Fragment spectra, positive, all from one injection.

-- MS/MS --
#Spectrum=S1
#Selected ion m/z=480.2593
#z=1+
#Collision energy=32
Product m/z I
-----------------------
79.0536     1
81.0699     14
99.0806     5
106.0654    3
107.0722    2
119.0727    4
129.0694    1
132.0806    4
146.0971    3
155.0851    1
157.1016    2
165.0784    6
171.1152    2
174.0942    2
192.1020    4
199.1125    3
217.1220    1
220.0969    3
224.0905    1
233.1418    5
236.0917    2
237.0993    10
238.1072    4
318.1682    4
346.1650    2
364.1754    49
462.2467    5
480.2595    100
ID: Best ion formula, uncertain: C25H38NO8+. This scan alone may not settle the call. Estimated probability 0.89. Retention time: 492 s.

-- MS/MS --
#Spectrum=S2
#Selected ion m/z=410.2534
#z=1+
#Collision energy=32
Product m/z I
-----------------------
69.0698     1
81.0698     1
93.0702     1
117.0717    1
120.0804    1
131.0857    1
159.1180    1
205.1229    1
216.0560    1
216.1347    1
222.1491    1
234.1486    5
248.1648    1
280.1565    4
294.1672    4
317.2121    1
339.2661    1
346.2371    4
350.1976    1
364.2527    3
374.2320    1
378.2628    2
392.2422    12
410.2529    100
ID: Mass differences fit H2O to 392.2422, 2 H2O to 374.2320, CH2O2 + H2O to 346.2371. Likely formula C22H35NO6 ([M+H]+, ion C22H36NO6+). Estimated probability 0.84. Retention time: 492 s.

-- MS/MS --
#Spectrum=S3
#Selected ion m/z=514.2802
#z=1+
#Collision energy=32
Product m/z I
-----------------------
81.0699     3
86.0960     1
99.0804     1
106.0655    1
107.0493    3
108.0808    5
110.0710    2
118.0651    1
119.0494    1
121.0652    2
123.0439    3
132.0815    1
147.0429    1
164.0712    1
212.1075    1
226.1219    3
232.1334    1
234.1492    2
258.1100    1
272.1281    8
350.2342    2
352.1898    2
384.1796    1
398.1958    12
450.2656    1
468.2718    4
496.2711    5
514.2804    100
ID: Mass differences fit H2O to 496.2711, CH2O2 + H2O to 450.2656. Best ion formula, uncertain: C29H40NO7+. Estimated probability 0.81. Retention time: 492 s.

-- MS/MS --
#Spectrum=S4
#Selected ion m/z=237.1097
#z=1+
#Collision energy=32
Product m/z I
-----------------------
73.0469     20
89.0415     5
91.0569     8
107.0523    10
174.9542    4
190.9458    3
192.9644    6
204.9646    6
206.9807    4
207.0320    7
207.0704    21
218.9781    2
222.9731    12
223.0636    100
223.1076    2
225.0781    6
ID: Reads as siloxane background ion. Estimated probability 0.95. The spectrum may be mixed. Retention time: 492 s.

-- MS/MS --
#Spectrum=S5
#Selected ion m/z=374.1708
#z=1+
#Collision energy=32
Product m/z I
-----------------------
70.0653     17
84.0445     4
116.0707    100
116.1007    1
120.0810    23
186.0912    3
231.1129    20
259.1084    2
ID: Tentatively O=C1CCC(C(=O)NC(Cc2ccccc2)C(=O)N2CCCC2C(=O)O)N1 or a related isomer (C19H23N3O5, [M+H]+). Estimated probability 0.62. Retention time: 493 s.
Candidates, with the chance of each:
  0.62 O=C1CCC(C(=O)NC(Cc2ccccc2)C(=O)N2CCCC2C(=O)O)N1 as [M+H]+
  0.08 Glu-Phe-Pro, NC(CCC(=O)O)C(=O)NC(Cc1ccccc1)C(=O)N1CCCC1C(=O)O as [M+H-H2O]+
  0.30 other

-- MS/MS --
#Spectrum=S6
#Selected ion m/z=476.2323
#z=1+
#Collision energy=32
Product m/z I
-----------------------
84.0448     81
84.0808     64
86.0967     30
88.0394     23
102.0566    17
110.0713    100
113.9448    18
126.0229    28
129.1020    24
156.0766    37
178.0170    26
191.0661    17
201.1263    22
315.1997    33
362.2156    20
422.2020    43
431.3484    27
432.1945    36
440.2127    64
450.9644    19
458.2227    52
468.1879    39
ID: Mass differences fit H2O to 458.2227, 2 H2O to 440.2127, 3 H2O to 422.2020. By mass alone: 156.0766 C6H10N3O2+, 110.0713 C5H8N3+, 86.0967 C5H12N+, 84.0808 C5H10N+, 84.0448 C4H6NO+. Often a marker: 110.0713 (histidine immonium), 86.0967 (leucine or isoleucine immonium), 84.0808 (lysine or pipecolate immonium); isomers are possible. Tentative formulas, best first: C23H34N5O4S+ 0.10. Retention time: 492 s.

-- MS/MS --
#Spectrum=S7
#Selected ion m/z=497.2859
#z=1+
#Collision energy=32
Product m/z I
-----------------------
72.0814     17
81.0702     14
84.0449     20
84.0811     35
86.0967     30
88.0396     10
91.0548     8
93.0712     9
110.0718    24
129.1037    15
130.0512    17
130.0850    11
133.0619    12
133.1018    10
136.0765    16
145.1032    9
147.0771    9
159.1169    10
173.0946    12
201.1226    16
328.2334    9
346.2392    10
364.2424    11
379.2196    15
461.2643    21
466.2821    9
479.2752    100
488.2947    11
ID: Mass differences fit H2O to 479.2752, 2 H2O to 461.2643. By mass alone: 86.0967 C5H12N+, 84.0811 C5H10N+, 84.0449 C4H6NO+, 81.0702 C6H9+, 72.0814 C4H10N+. Often a marker: 86.0967 (leucine or isoleucine immonium), 84.0811 (lysine or pipecolate immonium), 84.0449 (glutamate or glutamine fragment); isomers are possible. Retention time: 491 s.

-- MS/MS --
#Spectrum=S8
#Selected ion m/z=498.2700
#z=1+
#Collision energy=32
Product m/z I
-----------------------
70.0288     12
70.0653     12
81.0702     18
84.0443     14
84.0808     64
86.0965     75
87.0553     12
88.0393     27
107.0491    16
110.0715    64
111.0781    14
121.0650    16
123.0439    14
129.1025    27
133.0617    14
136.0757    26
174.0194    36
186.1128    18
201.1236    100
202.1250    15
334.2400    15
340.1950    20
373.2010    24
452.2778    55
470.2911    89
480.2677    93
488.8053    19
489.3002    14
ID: Composition C25H40NO9+; not identified further. This scan alone may not settle the call. The spectrum may be mixed. Retention time: 493 s.

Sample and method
Organism or sample type: Homo sapiens
MS platform: Thermo Q Exactive HF-X Orbitrap
Study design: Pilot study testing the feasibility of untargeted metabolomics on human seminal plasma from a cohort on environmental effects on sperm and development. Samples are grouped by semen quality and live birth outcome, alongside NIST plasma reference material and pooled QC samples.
Clinical group: normal semen quality
Birth outcome: Live birth
Material: seminal plasma
Run details: seminal quality: NSQ
Dataset: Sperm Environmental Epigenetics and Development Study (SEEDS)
